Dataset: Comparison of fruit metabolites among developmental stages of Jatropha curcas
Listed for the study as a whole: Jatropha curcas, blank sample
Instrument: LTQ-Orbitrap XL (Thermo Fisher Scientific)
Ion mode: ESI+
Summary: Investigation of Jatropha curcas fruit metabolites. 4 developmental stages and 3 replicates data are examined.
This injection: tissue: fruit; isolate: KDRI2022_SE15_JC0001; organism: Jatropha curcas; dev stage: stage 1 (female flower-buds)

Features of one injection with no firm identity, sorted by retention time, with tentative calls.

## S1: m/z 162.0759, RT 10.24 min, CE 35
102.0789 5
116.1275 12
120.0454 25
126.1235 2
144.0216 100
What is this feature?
Ion formula probably C6H12NO4+. This ion alone may not settle the call. Some main peaks are unassigned, so the spectrum may be mixed.

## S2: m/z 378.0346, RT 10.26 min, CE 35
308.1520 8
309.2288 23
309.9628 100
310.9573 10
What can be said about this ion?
Likely inorganic or metal-containing ion. Estimated probability 0.80.

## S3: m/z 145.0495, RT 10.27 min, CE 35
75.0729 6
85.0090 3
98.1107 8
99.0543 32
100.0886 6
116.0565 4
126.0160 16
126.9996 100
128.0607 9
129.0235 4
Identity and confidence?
The ion is C6H9O4+. Some main peaks are unassigned, so the spectrum may be mixed.

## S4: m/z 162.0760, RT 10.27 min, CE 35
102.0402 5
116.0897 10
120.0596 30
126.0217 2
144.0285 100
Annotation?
Ion formula probably C6H12NO4+. This ion alone may not settle the call. Some main peaks are unassigned, so the spectrum may be mixed.

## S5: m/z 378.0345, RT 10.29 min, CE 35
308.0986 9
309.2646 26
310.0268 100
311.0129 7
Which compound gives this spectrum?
Likely inorganic or metal-containing ion. This scan alone may not settle the call. Estimated probability 0.78.

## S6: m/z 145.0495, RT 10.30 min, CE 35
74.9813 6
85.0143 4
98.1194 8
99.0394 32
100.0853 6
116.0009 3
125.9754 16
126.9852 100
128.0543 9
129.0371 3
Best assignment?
The ion is C6H9O4+. Some main peaks are unassigned, so the spectrum may be mixed.

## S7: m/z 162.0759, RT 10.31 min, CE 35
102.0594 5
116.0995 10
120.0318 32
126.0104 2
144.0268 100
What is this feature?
Ion formula probably C6H12NO4+. This ion alone may not settle the call. Some main peaks are unassigned, so the spectrum may be mixed.

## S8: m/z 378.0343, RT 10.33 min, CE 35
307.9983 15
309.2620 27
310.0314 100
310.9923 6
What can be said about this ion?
Likely inorganic or metal-containing ion. This scan alone may not settle the call. Estimated probability 0.78.

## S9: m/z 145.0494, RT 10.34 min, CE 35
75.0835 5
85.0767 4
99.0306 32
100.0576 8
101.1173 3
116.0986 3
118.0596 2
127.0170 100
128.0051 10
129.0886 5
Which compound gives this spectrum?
Ion formula probably C6H9O4+. This scan alone may not settle the call. Some main peaks are unassigned, so the spectrum may be mixed.

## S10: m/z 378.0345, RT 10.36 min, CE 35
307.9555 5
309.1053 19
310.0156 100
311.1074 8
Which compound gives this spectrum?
Likely inorganic or metal-containing ion. This scan alone may not settle the call. Estimated probability 0.78.

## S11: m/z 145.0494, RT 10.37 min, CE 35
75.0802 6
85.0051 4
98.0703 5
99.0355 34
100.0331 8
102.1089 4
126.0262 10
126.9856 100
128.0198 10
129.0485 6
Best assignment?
Ion formula probably C6H9O4+. This scan alone may not settle the call. Some main peaks are unassigned, so the spectrum may be mixed.

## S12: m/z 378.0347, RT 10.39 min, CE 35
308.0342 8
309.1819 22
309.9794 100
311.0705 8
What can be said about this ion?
Likely inorganic or metal-containing ion. This scan alone may not settle the call. Estimated probability 0.78.

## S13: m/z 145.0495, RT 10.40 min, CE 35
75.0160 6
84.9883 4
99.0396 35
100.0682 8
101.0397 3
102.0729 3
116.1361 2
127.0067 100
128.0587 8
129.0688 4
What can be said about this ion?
Ion formula probably C6H9O4+. Some main peaks are unassigned, so the spectrum may be mixed.

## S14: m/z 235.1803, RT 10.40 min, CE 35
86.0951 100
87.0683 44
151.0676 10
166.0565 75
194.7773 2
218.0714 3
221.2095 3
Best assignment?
Ion formula probably C14H23N2O+. Estimated probability 0.65.
Annotated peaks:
- 86.0951 = C5H12N+

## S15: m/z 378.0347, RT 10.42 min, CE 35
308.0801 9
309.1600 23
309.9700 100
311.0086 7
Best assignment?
Likely inorganic or metal-containing ion. This scan alone may not settle the call. Estimated probability 0.78.

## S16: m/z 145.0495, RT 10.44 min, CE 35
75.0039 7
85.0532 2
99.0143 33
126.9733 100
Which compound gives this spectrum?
Ion formula probably C6H9O4+. Some main peaks are unassigned, so the spectrum may be mixed.

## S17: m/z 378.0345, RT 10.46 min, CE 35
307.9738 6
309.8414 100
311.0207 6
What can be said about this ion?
Likely inorganic or metal-containing ion. This scan alone may not settle the call. Estimated probability 0.78.

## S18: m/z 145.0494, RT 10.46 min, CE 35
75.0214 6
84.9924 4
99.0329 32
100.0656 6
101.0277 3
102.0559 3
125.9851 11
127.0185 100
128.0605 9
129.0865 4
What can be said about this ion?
Ion formula probably C6H9O4+. This scan alone may not settle the call. Some main peaks are unassigned, so the spectrum may be mixed.

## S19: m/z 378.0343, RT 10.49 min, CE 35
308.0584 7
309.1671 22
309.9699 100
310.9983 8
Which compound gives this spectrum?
Likely inorganic or metal-containing ion. This scan alone may not settle the call. Estimated probability 0.78.

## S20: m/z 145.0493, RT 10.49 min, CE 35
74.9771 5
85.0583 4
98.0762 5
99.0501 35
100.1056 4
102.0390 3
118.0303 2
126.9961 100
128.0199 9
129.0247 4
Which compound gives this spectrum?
Ion formula probably C6H9O4+. This scan alone may not settle the call. Some main peaks are unassigned, so the spectrum may be mixed.

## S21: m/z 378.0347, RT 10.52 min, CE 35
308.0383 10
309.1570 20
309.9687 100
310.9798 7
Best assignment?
Likely inorganic or metal-containing ion. This scan alone may not settle the call. Estimated probability 0.78.

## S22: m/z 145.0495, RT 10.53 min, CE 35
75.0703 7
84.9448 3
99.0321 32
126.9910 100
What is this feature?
The ion is C6H9O4+. This scan alone may not settle the call. Some main peaks are unassigned, so the spectrum may be mixed.

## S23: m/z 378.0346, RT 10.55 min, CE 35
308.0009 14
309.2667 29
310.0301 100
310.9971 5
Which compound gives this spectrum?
Likely inorganic or metal-containing ion. This scan alone may not settle the call. Estimated probability 0.78.

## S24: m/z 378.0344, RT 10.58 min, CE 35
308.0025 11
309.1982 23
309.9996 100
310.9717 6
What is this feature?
Likely inorganic or metal-containing ion. This scan alone may not settle the call. Estimated probability 0.78.

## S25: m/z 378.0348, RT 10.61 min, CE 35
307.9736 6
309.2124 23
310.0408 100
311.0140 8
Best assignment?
Likely inorganic or metal-containing ion. This scan alone may not settle the call. Estimated probability 0.78.

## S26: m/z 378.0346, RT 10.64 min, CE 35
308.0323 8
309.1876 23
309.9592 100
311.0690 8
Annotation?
Likely inorganic or metal-containing ion. This scan alone may not settle the call. Estimated probability 0.78.

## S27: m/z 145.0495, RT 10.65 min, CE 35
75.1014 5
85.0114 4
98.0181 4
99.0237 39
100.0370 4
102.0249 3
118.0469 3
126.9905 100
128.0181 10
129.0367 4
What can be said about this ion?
Ion formula probably C6H9O4+. Some main peaks are unassigned, so the spectrum may be mixed.

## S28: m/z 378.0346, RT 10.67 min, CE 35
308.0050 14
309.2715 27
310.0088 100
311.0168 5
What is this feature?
Likely inorganic or metal-containing ion. This scan alone may not settle the call. Estimated probability 0.78.

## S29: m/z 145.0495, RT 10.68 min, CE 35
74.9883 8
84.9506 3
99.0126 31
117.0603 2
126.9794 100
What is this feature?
Ion formula probably C6H9O4+. Some main peaks are unassigned, so the spectrum may be mixed.

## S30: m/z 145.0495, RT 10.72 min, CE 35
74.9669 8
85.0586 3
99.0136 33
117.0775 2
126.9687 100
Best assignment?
Ion formula probably C6H9O4+. Some main peaks are unassigned, so the spectrum may be mixed.

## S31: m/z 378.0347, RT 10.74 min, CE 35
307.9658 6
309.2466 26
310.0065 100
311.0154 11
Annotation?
Likely inorganic or metal-containing ion. This scan alone may not settle the call. Estimated probability 0.78.

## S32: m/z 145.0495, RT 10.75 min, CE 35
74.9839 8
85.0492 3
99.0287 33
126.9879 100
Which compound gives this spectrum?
Ion formula probably C6H9O4+. This scan alone may not settle the call. Some main peaks are unassigned, so the spectrum may be mixed.

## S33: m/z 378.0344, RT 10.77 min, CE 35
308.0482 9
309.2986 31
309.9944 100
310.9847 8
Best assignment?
Likely inorganic or metal-containing ion. This scan alone may not settle the call. Estimated probability 0.78.

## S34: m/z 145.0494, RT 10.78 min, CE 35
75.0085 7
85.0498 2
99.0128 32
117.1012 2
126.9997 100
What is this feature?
Ion formula probably C6H9O4+. Some main peaks are unassigned, so the spectrum may be mixed.
